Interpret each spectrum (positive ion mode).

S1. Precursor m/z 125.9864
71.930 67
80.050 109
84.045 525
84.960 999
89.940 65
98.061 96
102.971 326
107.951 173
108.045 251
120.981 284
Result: Probably not a sample metabolite as such: calcium adduct ion, CaC3H4NO2+. It comes off at 3.0 min.

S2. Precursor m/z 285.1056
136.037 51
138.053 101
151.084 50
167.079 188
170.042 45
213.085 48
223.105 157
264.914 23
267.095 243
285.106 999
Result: Neutral losses: H2O to 267.095. Fragments: 267.095 C10H16N2NaO5+, 223.105 C9H16N2NaO3+, 167.079 C6H12N2NaO2+, 151.084 C6H12N2NaO+, 138.053 C5H9NNaO2+, 136.037 C5H7NNaO2+. Ion C10H18N2NaO6+, likely [M+Na]+ of C10H18N2O6; structure open. Likely class: Carboxylic acids and derivatives. It comes off at 3.0 min.

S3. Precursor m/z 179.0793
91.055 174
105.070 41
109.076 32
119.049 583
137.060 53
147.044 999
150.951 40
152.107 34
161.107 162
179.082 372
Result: Assigned ions: 119.049 C8H7O+, 91.055 C7H7+. Composition C9H11N2O2+; not identified further. It comes off at 3.0 min.

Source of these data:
MS platform: Q Exactive
This injection: extract: ethyl acetate; medium: OBA agar; run type: medium control
Data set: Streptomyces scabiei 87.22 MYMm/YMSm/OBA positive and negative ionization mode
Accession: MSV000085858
